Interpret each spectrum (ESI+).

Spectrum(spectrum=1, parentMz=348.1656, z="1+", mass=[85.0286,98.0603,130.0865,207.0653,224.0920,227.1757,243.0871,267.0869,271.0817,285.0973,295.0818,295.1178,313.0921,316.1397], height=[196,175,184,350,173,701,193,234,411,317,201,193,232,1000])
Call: Ion formula probably C15H26NO8+. Estimated probability 0.89. tR 2.4 min.
Peak formulas, by exact mass: 85.0286 C4H5O2+ | 98.0603 C5H8NO+ | 130.0865 C6H12NO2+ | 243.0871 C11H15O6+ | 267.0869 C13H15O6+ (loss of C2H11NO2) | 271.0817 C12H15O7+ (loss of C3H11NO) | 285.0973 C13H17O7+ (loss of C2H9NO) | 295.1178 C15H19O6+ (loss of 2 H2O + NH3) | 316.1397 C14H22NO7+ (loss of CH4O)

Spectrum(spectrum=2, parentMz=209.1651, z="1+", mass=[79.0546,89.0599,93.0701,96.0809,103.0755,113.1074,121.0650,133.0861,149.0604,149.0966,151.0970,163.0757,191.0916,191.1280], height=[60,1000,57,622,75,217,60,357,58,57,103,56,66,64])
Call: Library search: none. Formula: undetermined. By mass alone: 149.0966 C10H13O+, 121.0650 C8H9O+, 113.1074 C6H13N2+, 96.0809 C6H10N+, 93.0701 C7H9+, 79.0546 C6H7+. tR 2.5 min.

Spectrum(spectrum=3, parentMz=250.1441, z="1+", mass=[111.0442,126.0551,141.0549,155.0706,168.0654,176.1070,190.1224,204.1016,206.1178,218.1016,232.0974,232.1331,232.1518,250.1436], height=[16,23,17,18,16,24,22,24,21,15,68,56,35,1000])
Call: Composition C14H20NO3+; not identified further. Estimated probability 0.99. tR 2.1 min.
Peak formulas, by exact mass: 111.0442 C6H7O2+ | 126.0551 C6H8NO2+ | 141.0549 C7H9O3+ | 155.0706 C8H11O3+ (loss of C6H9N) | 168.0654 C8H10NO3+ (loss of C6H10) | 176.1070 C11H14NO+ (loss of C3H6O2) | 190.1224 C12H16NO+ (loss of C2H4O2) | 204.1016 C12H14NO2+ (loss of C2H6O) | 206.1178 C12H16NO2+ (loss of C2H4O) | 232.1331 C14H18NO2+ (loss of H2O) | 250.1436 C14H20NO3+ precursor

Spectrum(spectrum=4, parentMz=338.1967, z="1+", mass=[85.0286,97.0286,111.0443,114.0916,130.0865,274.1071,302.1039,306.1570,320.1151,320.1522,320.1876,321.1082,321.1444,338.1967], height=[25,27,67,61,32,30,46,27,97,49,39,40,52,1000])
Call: Ion formula probably C18H28NO5+. This ion alone may not settle the call. Estimated probability 0.74. tR 2.6 min.
Peak formulas, by exact mass: 85.0286 C4H5O2+ | 97.0286 C5H5O2+ | 111.0443 C6H7O2+ | 114.0916 C6H12NO+ | 130.0865 C6H12NO2+ | 338.1967 C18H28NO5+ precursor

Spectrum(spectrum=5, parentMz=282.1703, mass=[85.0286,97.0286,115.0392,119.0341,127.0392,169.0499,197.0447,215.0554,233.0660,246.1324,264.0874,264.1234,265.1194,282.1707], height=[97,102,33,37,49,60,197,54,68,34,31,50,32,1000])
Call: Ion formula probably C15H24NO4+. tR 2.2 min.

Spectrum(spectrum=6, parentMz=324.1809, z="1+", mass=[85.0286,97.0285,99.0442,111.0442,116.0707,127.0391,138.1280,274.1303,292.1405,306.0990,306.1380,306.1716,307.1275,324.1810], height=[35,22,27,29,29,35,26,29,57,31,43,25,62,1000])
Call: C17H26NO5+; most likely C17H25NO5 as [M+H]+. No structure assigned. This scan alone may not settle the call. Estimated probability 0.72. tR 2.1 min.
Peak formulas, by exact mass: 85.0286 C4H5O2+ | 97.0285 C5H5O2+ | 99.0442 C5H7O2+ | 111.0442 C6H7O2+ | 116.0707 C5H10NO2+ | 127.0391 C6H7O3+ | 138.1280 C9H16N+ | 324.1810 C17H26NO5+ precursor

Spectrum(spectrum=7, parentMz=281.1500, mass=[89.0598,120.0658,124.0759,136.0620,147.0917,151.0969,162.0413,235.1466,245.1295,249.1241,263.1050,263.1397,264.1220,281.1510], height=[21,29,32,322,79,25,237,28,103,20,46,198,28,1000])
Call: Ion formula probably C14H21N2O4+. tR 2.3 min.

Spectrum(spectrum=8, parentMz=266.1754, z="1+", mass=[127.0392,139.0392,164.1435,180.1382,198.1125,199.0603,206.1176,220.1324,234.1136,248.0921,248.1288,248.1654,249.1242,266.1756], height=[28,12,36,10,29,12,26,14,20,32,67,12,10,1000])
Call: Ion formula probably C15H24NO3+. Estimated probability 0.89. tR 2.3 min.
Peak formulas, by exact mass: 127.0392 C6H7O3+ | 139.0392 C7H7O3+ | 164.1435 C11H18N+ | 180.1382 C11H18NO+ (loss of C4H6O2) | 198.1125 C10H16NO3+ (loss of C5H8) | 206.1176 C12H16NO2+ (loss of C3H8O) | 248.1654 C15H22NO2+ (loss of H2O) | 266.1756 C15H24NO3+ precursor

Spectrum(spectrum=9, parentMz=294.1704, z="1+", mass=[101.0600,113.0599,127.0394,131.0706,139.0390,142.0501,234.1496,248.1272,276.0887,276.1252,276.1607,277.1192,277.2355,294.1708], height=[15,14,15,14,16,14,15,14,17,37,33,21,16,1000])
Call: Ion formula probably C16H24NO4+. Estimated probability 0.82. tR 2.4 min.
Peak formulas, by exact mass: 101.0600 C5H9O2+ | 113.0599 C6H9O2+ | 127.0394 C6H7O3+ | 131.0706 C6H11O3+ | 139.0390 C7H7O3+ | 142.0501 C6H8NO3+ | 234.1496 C14H20NO2+ (loss of C2H4O2) | 276.1607 C16H22NO3+ (loss of H2O) | 294.1708 C16H24NO4+ precursor

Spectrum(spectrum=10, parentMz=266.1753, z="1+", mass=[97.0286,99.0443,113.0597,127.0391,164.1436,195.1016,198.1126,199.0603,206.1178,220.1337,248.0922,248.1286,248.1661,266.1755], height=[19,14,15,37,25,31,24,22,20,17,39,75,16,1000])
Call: Composition C15H24NO3+; not identified further. Estimated probability 0.93. tR 2.1 min.
Peak formulas, by exact mass: 97.0286 C5H5O2+ | 99.0443 C5H7O2+ | 113.0597 C6H9O2+ | 127.0391 C6H7O3+ | 164.1436 C11H18N+ | 195.1016 C11H15O3+ (loss of C4H9N) | 198.1126 C10H16NO3+ (loss of C5H8) | 206.1178 C12H16NO2+ (loss of C3H8O) | 220.1337 C13H18NO2+ (loss of C2H6O) | 266.1755 C15H24NO3+ precursor

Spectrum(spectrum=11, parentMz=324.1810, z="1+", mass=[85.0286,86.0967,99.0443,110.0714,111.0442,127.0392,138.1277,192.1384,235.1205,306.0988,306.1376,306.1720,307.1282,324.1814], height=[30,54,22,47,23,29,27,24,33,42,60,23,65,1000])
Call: Ion formula probably C17H26NO5+. Estimated probability 0.57. tR 2.2 min.
Peak formulas, by exact mass: 85.0286 C4H5O2+ | 86.0967 C5H12N+ | 99.0443 C5H7O2+ | 111.0442 C6H7O2+ | 127.0392 C6H7O3+ | 138.1277 C9H16N+ | 192.1384 C12H18NO+ | 235.1205 C13H17NO3+• | 324.1814 C17H26NO5+ precursor
Ranked candidates for C17H25NO5 [M+H]+: 13% C=CCON=C(CCC)C1C(=O)CC(C)(C)C(C(=O)OC)C1=O | 87% none of these

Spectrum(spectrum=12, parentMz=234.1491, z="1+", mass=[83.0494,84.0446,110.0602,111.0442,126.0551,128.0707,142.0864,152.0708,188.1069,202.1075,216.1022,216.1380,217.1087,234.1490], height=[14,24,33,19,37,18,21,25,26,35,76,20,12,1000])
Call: Composition C14H20NO2+; not identified further. Estimated probability 0.97. tR 2.4 min.
Peak formulas, by exact mass: 83.0494 C5H7O+ | 84.0446 C4H6NO+ | 110.0602 C6H8NO+ | 111.0442 C6H7O2+ | 126.0551 C6H8NO2+ | 128.0707 C6H10NO2+ | 142.0864 C7H12NO2+ (loss of C7H8) | 152.0708 C8H10NO2+ (loss of C6H10) | 188.1069 C12H14NO+ (loss of C2H6O) | 216.1380 C14H18NO+ (loss of H2O) | 234.1490 C14H20NO2+ precursor

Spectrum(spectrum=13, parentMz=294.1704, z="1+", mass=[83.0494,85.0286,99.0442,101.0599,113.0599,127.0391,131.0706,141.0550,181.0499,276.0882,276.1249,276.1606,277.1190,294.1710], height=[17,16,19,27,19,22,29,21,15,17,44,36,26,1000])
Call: Composition C16H24NO4+; not identified further. Estimated probability 0.91. tR 2.2 min.
Peak formulas, by exact mass: 83.0494 C5H7O+ | 85.0286 C4H5O2+ | 99.0442 C5H7O2+ | 101.0599 C5H9O2+ | 113.0599 C6H9O2+ | 127.0391 C6H7O3+ | 131.0706 C6H11O3+ | 141.0550 C7H9O3+ | 181.0499 C9H9O4+ | 276.1606 C16H22NO3+ (loss of H2O) | 294.1710 C16H24NO4+ precursor

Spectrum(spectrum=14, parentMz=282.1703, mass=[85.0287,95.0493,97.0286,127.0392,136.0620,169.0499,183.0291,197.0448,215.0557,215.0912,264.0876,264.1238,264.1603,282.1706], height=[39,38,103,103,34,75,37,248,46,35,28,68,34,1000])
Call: Ion formula probably C15H24NO4+. tR 2.5 min.

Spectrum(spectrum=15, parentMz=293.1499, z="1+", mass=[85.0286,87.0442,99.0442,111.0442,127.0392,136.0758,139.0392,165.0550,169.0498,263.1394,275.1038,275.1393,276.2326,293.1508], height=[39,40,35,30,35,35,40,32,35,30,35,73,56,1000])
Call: Ion formula probably C15H21N2O4+. This scan alone may not settle the call. Estimated probability 0.86. tR 2.5 min.
Peak formulas, by exact mass: 85.0286 C4H5O2+ | 87.0442 C4H7O2+ | 99.0442 C5H7O2+ | 111.0442 C6H7O2+ | 127.0392 C6H7O3+ | 136.0758 C8H10NO+ | 139.0392 C7H7O3+ | 165.0550 C9H9O3+ | 169.0498 C8H9O4+ | 263.1394 C14H19N2O3+ (loss of CH2O) | 275.1393 C15H19N2O3+ (loss of H2O) | 293.1508 C15H21N2O4+ precursor

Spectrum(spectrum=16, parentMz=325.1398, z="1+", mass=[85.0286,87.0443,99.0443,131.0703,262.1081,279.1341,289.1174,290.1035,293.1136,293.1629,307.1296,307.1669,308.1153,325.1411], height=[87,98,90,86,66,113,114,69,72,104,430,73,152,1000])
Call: C15H21N2O6+; most likely C15H20N2O6 as [M+H]+. No structure assigned. Estimated probability 0.84. tR 2.2 min.
Peak formulas, by exact mass: 85.0286 C4H5O2+ | 87.0443 C4H7O2+ | 99.0443 C5H7O2+ | 131.0703 C6H11O3+ | 262.1081 C14H16NO4+ (loss of CH5NO2) | 279.1341 C14H19N2O4+ (loss of CH2O2) | 290.1035 C15H16NO5+ (loss of H2O + NH3) | 293.1136 C14H17N2O5+ (loss of CH4O) | 307.1296 C15H19N2O5+ (loss of H2O) | 325.1411 C15H21N2O6+ precursor

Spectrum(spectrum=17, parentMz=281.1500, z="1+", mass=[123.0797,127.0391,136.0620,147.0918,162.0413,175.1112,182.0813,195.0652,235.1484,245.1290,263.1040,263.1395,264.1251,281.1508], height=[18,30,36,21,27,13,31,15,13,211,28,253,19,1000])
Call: Ion formula probably C14H21N2O4+. Estimated probability 0.88. tR 1.9 min.
Peak formulas, by exact mass: 123.0797 C8H11O+ | 127.0391 C6H7O3+ | 147.0918 C9H11N2+ | 175.1112 C12H15O+ | 182.0813 C9H12NO3+ (loss of C5H9NO) | 195.0652 C10H11O4+ (loss of C4H10N2) | 245.1290 C14H17N2O2+ (loss of 2 H2O) | 263.1395 C14H19N2O3+ (loss of H2O) | 281.1508 C14H21N2O4+ precursor

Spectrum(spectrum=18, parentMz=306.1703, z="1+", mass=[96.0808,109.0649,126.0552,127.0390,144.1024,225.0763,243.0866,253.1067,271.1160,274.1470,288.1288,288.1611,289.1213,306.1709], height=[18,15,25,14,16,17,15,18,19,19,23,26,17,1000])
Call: Composition C17H24NO4+; not identified further. Estimated probability 0.93. tR 2.0 min.
Peak formulas, by exact mass: 96.0808 C6H10N+ | 109.0649 C7H9O+ | 126.0552 C6H8NO2+ | 127.0390 C6H7O3+ | 144.1024 C7H14NO2+ | 306.1709 C17H24NO4+ precursor

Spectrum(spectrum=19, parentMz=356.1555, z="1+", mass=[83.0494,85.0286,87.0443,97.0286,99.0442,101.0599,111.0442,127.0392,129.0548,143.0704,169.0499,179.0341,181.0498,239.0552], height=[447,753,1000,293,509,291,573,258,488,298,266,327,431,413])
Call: C13H26NO10+; most likely C13H22O10 as [M+NH4]+. No structure assigned. Estimated probability 0.88. tR 2.6 min.
Peak formulas, by exact mass: 83.0494 C5H7O+ | 85.0286 C4H5O2+ | 87.0443 C4H7O2+ | 97.0286 C5H5O2+ | 99.0442 C5H7O2+ | 101.0599 C5H9O2+ | 111.0442 C6H7O2+ | 127.0392 C6H7O3+ | 129.0548 C6H9O3+ | 143.0704 C7H11O3+ | 169.0499 C8H9O4+ | 179.0341 C9H7O4+ | 181.0498 C9H9O4+ | 239.0552 C11H11O6+

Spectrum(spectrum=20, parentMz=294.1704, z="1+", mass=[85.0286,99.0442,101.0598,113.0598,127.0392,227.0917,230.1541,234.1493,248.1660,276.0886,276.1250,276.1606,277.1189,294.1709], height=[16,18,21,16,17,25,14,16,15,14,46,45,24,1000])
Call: Ion formula probably C16H24NO4+. Estimated probability 0.78. tR 2.6 min.
Peak formulas, by exact mass: 85.0286 C4H5O2+ | 99.0442 C5H7O2+ | 101.0598 C5H9O2+ | 113.0598 C6H9O2+ | 127.0392 C6H7O3+ | 230.1541 C15H20NO+ (loss of CH2O2 + H2O) | 234.1493 C14H20NO2+ (loss of C2H4O2) | 276.1606 C16H22NO3+ (loss of H2O) | 294.1709 C16H24NO4+ precursor

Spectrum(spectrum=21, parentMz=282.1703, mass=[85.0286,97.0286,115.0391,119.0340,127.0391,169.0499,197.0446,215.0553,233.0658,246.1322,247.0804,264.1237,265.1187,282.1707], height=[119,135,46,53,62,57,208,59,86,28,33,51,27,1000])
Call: Ion formula probably C15H24NO4+. tR 2.3 min.

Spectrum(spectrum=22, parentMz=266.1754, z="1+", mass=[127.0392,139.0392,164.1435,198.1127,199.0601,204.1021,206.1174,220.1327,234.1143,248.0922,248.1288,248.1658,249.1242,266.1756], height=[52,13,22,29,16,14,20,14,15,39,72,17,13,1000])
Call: Composition C15H24NO3+; not identified further. Estimated probability 0.93. tR 2.2 min.
Peak formulas, by exact mass: 127.0392 C6H7O3+ | 139.0392 C7H7O3+ | 164.1435 C11H18N+ | 198.1127 C10H16NO3+ (loss of C5H8) | 204.1021 C12H14NO2+ (loss of C3H10O) | 206.1174 C12H16NO2+ (loss of C3H8O) | 220.1327 C13H18NO2+ (loss of C2H6O) | 248.1658 C15H22NO2+ (loss of H2O) | 266.1756 C15H24NO3+ precursor

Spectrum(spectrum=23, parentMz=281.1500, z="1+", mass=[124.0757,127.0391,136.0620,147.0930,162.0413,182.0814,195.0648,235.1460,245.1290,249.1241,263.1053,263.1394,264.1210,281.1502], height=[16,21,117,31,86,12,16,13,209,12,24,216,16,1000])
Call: Ion formula probably C14H21N2O4+. Estimated probability 0.57. tR 2.2 min.
Peak formulas, by exact mass: 124.0757 C7H10NO+ | 127.0391 C6H7O3+ | 182.0814 C9H12NO3+ (loss of C5H9NO) | 195.0648 C10H11O4+ (loss of C4H10N2) | 245.1290 C14H17N2O2+ (loss of 2 H2O) | 249.1241 C13H17N2O3+ (loss of CH4O) | 263.1394 C14H19N2O3+ (loss of H2O) | 281.1502 C14H21N2O4+ precursor

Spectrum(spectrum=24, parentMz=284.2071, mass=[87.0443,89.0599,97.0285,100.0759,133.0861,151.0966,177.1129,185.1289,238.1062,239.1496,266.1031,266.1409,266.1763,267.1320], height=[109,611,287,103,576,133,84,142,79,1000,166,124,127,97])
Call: C12H30NO6+; most likely C12H26O6 as [M+NH4]+. No structure assigned. Estimated probability 0.88. tR 2.2 min.
Peak formulas, by exact mass: 87.0443 C4H7O2+ | 89.0599 C4H9O2+ | 97.0285 C5H5O2+ | 133.0861 C6H13O3+ | 151.0966 C6H15O4+ | 239.1496 C10H23O6+ (loss of C2H7N)
Ranked candidates for C12H26O6 [M+NH4]+: 41% 3,6,9,12,15-Pentaoxaheptadecan-1-ol, CCOCCOCCOCCOCCOCCO | 59% none of these

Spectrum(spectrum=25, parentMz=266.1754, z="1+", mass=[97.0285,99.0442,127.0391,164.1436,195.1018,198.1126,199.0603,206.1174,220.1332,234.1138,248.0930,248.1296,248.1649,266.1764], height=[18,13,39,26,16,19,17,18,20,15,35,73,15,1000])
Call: Composition C15H24NO3+; not identified further. Estimated probability 0.93. tR 2.0 min.
Peak formulas, by exact mass: 97.0285 C5H5O2+ | 99.0442 C5H7O2+ | 127.0391 C6H7O3+ | 164.1436 C11H18N+ | 195.1018 C11H15O3+ (loss of C4H9N) | 198.1126 C10H16NO3+ (loss of C5H8) | 206.1174 C12H16NO2+ (loss of C3H8O) | 220.1332 C13H18NO2+ (loss of C2H6O) | 248.1649 C15H22NO2+ (loss of H2O) | 266.1764 C15H24NO3+ precursor

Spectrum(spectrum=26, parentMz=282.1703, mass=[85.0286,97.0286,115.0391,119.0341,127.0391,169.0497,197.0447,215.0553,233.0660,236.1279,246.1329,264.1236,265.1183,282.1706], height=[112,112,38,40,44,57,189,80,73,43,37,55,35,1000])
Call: Ion formula probably C15H24NO4+. tR 2.1 min.

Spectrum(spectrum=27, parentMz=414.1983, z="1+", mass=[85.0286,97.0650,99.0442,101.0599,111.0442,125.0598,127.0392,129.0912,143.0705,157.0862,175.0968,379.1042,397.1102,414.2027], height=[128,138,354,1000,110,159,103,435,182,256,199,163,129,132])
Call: Ion formula probably C16H32NO11+. Estimated probability 0.88. tR 2.4 min.
Peak formulas, by exact mass: 85.0286 C4H5O2+ | 97.0650 C6H9O+ | 99.0442 C5H7O2+ | 101.0599 C5H9O2+ | 111.0442 C6H7O2+ | 125.0598 C7H9O2+ | 127.0392 C6H7O3+ | 129.0912 C7H13O2+ | 143.0705 C7H11O3+ | 157.0862 C8H13O3+ | 175.0968 C8H15O4+

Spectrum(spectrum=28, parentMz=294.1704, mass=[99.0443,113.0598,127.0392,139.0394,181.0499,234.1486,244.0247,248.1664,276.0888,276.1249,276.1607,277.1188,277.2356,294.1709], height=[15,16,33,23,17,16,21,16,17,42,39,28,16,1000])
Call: Ion formula probably C16H24NO4+. Estimated probability 0.81. tR 2.5 min.
Peak formulas, by exact mass: 99.0443 C5H7O2+ | 113.0598 C6H9O2+ | 127.0392 C6H7O3+ | 139.0394 C7H7O3+ | 181.0499 C9H9O4+ | 234.1486 C14H20NO2+ (loss of C2H4O2) | 276.1607 C16H22NO3+ (loss of H2O) | 294.1709 C16H24NO4+ precursor

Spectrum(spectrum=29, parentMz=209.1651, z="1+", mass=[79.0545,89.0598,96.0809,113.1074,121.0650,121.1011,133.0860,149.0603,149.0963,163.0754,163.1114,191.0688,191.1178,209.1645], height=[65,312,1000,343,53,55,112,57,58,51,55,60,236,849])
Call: Ion formula probably C12H21N2O+. This scan alone may not settle the call. Estimated probability 0.87. tR 2.3 min.
Peak formulas, by exact mass: 79.0545 C6H7+ | 96.0809 C6H10N+ | 113.1074 C6H13N2+ (loss of C6H8O) | 121.0650 C8H9O+ (loss of C4H12N2) | 121.1011 C9H13+ (loss of C3H8N2O) | 149.0963 C10H13O+ (loss of C2H8N2) | 163.1114 C11H15O+ (loss of CH6N2) | 209.1645 C12H21N2O+ precursor

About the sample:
Source given for the study: environmental samples
Instrument: Q Exactive
Study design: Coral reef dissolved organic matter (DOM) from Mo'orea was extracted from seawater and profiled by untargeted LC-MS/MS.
Material: seawater DOM (PPL extract)
Setting: coral reef, Mo'orea
Method: Q Exactive LC-MS/MS, PPL extract
Dataset: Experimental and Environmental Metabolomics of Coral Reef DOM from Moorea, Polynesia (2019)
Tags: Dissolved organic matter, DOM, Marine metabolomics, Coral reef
